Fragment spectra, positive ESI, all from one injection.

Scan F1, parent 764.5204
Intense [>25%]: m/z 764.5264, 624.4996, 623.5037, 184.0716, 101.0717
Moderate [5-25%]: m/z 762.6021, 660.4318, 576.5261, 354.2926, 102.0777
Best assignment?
Mass differences fit C2H8NO4P to 623.5037. Tentative composition C43H75NO8P+. Eluted at 12.5 min.

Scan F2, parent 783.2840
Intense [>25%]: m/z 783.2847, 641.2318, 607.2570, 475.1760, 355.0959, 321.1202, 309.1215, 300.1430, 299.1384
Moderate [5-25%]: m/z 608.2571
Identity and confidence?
Mass differences fit C6H8O6 to 607.2570. Ion C39H44N4NaO12+, likely [M+Na]+ of C39H44N4O12; structure open. Eluted at 6.2 min.
Structure candidates for C39H44N4O12 [M+Na]+, most likely first: Bilirubin glucuronide, C=CC1=C(C)C(=Cc2[nH]c(Cc3[nH]c(C=C4NC(=O)C(C)=C4C=C)c(C)c3CCC(=O)O)c(CCC(=O)OC3OC(C(=O)O)C(O)C(O)C3O)c2C)NC1=O: 0.15; mono(glucosyluronic acid)bilirubin, C=CC1=C(C)C(=Cc2[nH]c(Cc3[nH]c(C=C4NC(=O)C(C)=C4C=C)c(C)c3CCC(=O)OC3OC(C(=O)O)C(O)C(O)C3O)c(CCC(=O)O)c2C)NC1=O: 0.14; C=CC1=C(C)C(=Cc2[nH]c(Cc3[nH]c(C=C4NC(=O)C(C)=C4C=C)c(C)c3CCC(=O)O)c(CCC(=O)OC3C(O)OC(C(=O)O)C(O)C3O)c2C)NC1=O: 0.07; something else: 0.64

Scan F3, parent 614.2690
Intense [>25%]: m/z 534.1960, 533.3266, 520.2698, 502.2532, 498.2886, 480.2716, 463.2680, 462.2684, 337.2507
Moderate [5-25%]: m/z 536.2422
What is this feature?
Unassigned. Eluted at 3.8 min.

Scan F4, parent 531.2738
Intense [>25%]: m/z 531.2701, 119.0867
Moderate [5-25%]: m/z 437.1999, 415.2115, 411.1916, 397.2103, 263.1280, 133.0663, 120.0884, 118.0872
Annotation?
Small ions: 119.0867 C9H11+, 118.0872 C5H12NO2+. Eluted at 6.6 min.

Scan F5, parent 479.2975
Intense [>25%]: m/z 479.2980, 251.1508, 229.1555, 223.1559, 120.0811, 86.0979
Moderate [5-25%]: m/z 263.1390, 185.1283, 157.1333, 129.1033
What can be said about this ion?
Ion C23H39N6O5+, likely [M+H]+ of C23H38N6O5; structure open. This scan alone may not settle the call. Eluted at 3.3 min.

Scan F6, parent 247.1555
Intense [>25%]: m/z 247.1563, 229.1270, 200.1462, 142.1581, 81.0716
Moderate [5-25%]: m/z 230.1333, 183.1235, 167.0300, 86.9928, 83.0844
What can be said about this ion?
Tentative composition C12H24NO2S+. What was isolated is the M+1 isotope of that ion. Eluted at 4.9 min.

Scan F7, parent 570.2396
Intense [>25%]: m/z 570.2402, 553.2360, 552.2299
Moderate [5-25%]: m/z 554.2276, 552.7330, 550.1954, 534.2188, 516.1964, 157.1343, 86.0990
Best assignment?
Mass differences fit H2O to 552.2299, 2 H2O to 534.2188. Small ions: 157.1343 C8H17N2O+. Tentative formulas, best first: C27H34FN7O4P+ (51% of fragment height); C36H32N3O4+ (39% of fragment height). If right, neutral C27H33FN7O4P, [M+H]+. Eluted at 4.2 min.

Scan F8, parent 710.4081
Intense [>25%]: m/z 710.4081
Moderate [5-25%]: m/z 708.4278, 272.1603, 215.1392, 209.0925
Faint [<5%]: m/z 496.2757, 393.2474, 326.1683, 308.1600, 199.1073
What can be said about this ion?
[M+H]+ of C33H55N7O10; a weak lead is CC(C)CC(NC(=O)C(NC(=O)C1CCCN1C(=O)C(N)CCC(=O)O)C(C)C)C(=O)NCC(=O)N1CCCC1C(=O)NC(C(=O)O)C(C)C or something close to it. Eluted at 3.3 min.
Structure candidates for C33H55N7O10 [M+H]+, most likely first: CC(C)CC(NC(=O)C(NC(=O)C1CCCN1C(=O)C(N)CCC(=O)O)C(C)C)C(=O)NCC(=O)N1CCCC1C(=O)NC(C(=O)O)C(C)C: 0.49; something else: 0.51

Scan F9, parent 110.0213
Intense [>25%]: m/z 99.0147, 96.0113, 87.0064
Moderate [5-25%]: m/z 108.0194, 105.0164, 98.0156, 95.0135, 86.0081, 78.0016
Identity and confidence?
No annotation. Eluted at 14.9 min.

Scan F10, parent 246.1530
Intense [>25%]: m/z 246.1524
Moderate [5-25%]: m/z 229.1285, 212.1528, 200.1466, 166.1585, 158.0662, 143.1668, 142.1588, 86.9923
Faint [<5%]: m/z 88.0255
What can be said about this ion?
Mass differences fit NH3 to 229.1285. Tentative composition C12H24NO2S+. Eluted at 4.9 min.

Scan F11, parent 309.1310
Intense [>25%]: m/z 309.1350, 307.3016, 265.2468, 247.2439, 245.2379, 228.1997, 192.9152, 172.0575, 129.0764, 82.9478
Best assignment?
No confident match or formula. Eluted at 12.3 min.

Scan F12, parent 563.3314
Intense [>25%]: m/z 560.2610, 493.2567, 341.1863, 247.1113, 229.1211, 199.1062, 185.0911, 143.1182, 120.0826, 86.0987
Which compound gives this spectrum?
Unassigned. Eluted at 3.8 min.

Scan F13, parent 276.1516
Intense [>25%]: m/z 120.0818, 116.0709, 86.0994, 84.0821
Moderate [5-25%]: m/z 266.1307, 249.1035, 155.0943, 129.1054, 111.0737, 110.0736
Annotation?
Small ions: 120.0818 C8H10N+. Often a marker: 120.0818 (phenylalanine immonium); isomers are possible. Eluted at 2.8 min.

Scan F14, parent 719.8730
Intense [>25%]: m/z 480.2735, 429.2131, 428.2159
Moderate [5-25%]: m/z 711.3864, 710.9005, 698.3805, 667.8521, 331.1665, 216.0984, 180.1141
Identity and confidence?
Not annotated. Eluted at 4.1 min.

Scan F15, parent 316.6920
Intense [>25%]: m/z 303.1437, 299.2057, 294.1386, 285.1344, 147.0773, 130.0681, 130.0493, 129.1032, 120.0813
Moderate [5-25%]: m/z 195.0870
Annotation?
No annotation. Eluted at 3.4 min.

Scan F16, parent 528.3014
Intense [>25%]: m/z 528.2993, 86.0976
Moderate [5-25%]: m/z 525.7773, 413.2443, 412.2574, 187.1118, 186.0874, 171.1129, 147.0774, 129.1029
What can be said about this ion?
Small ions: 129.1029 C6H13N2O+, 86.0976 C5H12N+. Often a marker: 86.0976 (leucine or isoleucine immonium); isomers are possible. Eluted at 3.0 min.

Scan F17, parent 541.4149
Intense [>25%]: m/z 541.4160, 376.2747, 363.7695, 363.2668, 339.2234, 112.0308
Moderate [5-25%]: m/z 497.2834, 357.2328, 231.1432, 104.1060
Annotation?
Unassigned. Eluted at 9.9 min.

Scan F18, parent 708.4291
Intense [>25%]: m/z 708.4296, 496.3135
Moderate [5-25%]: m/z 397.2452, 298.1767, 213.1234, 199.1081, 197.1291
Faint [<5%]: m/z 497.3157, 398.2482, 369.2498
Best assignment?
[M+H]+ of C34H57N7O9; probably CC(C)C(NC(=O)C(NC(=O)C1CCCN1C(=O)C(N)C(C)O)C(C)C)C(=O)NC(C(=O)N1CCCC1C(=O)N1CCCC1C(=O)O)C(C)C or a near isomer. Eluted at 3.0 min.
Structure candidates for C34H57N7O9 [M+H]+, most likely first: CC(C)C(NC(=O)C(NC(=O)C1CCCN1C(=O)C(N)C(C)O)C(C)C)C(=O)NC(C(=O)N1CCCC1C(=O)N1CCCC1C(=O)O)C(C)C: 0.79; something else: 0.21

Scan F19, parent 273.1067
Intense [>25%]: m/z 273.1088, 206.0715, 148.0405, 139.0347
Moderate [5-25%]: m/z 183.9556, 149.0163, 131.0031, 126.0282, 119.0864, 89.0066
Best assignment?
Small ions: 119.0864 C9H11+. Eluted at 6.6 min.

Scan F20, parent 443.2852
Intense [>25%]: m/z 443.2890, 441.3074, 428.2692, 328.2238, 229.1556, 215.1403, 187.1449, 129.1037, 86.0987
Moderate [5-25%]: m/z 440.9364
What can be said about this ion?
Tentative composition C21H39N4O6+. Eluted at 3.1 min.

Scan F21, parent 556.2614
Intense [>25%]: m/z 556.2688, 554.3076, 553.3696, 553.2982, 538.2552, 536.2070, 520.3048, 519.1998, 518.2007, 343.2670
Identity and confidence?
Mass differences fit H2O to 538.2552. Eluted at 5.5 min.

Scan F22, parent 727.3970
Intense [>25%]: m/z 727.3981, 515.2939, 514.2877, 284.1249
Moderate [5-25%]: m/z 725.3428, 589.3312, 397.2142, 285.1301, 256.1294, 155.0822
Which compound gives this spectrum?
Small ions: 155.0822 C7H11N2O2+. Eluted at 3.1 min.

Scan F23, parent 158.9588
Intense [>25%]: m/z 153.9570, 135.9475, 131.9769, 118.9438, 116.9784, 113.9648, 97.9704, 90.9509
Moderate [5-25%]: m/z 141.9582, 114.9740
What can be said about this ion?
Reads as inorganic or metal-containing ion. Eluted at 15.0 min.

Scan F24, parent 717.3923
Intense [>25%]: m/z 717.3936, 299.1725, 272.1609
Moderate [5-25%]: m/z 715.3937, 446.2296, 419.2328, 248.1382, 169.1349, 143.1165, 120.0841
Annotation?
Small ions: 169.1349 C9H17N2O+. Eluted at 3.7 min.

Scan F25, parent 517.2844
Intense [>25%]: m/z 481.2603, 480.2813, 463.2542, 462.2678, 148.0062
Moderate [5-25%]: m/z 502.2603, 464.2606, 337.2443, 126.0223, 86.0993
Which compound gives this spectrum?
Mass differences fit 3 H2O to 463.2542. Tentative composition C26H45O8S+. This scan alone may not settle the call. Eluted at 5.1 min.

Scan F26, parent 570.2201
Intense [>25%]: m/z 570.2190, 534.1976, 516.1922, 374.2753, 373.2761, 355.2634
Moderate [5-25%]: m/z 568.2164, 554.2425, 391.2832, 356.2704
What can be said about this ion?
Mass differences fit 3 H2O to 516.1922. Eluted at 4.7 min.

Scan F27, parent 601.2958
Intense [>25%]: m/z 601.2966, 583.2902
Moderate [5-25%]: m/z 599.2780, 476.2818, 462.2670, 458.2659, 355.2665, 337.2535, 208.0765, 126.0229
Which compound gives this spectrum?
No annotation. Eluted at 4.9 min.

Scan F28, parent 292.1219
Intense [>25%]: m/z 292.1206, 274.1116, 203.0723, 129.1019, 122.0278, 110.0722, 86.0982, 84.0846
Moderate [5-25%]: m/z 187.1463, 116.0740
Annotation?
Mass differences fit H2O to 274.1116. Tentative composition C12H22NO5S+. This scan alone may not settle the call. Some main peaks are unassigned, so the spectrum may be mixed. Eluted at 3.0 min.

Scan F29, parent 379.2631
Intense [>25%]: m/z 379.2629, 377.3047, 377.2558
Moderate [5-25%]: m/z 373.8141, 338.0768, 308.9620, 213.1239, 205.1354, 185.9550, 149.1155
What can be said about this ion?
Tentative composition C24H36NaO2+. Another ion of the same compound would help confirm this. Eluted at 11.4 min.

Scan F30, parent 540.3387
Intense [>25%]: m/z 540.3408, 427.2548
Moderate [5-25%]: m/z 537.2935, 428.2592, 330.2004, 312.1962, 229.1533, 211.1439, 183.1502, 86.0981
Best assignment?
Tentative composition C26H46N5O7+. Eluted at 2.9 min.
Structure candidates for C26H45N5O7 [M+H]+, most likely first: CCC(C)C(N)C(=O)N1CCCC1C(=O)N1CCCC1C(=O)NC(CC(C)C)C(=O)NC(C(=O)O)C(C)O: 0.32; CCC(C)C(N)C(=O)N1CCCC1C(=O)N1CCCC1C(=O)NC(C(=O)NC(C(=O)O)C(C)O)C(C)CC (in silico): 0.04; something else: 0.64

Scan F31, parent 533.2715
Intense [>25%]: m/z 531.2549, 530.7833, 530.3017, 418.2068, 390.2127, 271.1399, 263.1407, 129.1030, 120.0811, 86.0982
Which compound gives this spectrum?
Small ions: 129.1030 C6H13N2O+, 120.0811 C8H10N+. Often a marker: 120.0811 (phenylalanine immonium); isomers are possible. Eluted at 3.1 min.

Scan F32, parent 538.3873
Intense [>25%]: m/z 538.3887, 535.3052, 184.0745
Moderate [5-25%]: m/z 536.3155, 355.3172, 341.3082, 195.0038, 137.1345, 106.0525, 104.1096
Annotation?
Probably LPC 19:0, C27H56NO7P, as [M+H]+. Eluted at 9.0 min.

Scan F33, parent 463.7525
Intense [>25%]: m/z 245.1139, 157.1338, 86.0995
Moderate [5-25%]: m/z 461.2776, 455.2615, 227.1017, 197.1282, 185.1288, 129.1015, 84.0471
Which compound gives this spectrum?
Not annotated. Eluted at 3.7 min.

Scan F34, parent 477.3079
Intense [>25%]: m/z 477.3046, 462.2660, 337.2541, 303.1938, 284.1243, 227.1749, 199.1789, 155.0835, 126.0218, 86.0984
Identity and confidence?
Not annotated. Eluted at 3.8 min.

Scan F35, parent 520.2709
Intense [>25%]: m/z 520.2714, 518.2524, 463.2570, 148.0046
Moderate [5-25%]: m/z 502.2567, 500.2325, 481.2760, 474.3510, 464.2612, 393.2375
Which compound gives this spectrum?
Tentative composition C26H43NNaO6S+. Eluted at 5.1 min.

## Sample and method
Organism: Mus musculus
MS platform: maXis
Study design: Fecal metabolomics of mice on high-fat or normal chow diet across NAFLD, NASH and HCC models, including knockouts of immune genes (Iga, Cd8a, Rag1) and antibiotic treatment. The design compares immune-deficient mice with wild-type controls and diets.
Extract: ethanol-water (9:1)
Method: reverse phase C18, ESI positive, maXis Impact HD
Time: 11 months
Material: feces
Treatment: high-fat diet
Strain: C57Bl/6
Antibiotics: none
Genotype: Cd8a knockout
Health: SI, NASH, obese, CD8KO
Title: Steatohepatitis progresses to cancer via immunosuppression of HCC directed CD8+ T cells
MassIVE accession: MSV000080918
